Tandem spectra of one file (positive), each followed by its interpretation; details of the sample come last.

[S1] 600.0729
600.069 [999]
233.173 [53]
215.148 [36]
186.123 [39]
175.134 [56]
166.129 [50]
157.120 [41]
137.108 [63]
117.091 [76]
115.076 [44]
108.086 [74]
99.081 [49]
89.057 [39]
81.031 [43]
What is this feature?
Fragments with one fitting formula: 137.108 C8H13N2+, 115.076 C6H11O2+, 99.081 C6H11O+. No formula scored well. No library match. tR 8.5 min.

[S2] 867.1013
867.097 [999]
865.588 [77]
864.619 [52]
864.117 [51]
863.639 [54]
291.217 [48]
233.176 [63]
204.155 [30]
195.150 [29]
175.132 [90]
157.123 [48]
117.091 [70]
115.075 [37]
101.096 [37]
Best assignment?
Fragments with one fitting formula: 157.123 C9H17O2+, 117.091 C6H13O2+, 115.075 C6H11O2+. No formula scored well. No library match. tR 8.5 min.

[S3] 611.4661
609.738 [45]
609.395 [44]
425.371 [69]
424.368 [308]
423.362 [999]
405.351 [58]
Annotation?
Ion formula probably C39H63O5+. A better scan would help confirm this. tR 8.5 min.
Assigned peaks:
405.351 = C30H45+
423.362 = C30H47O+
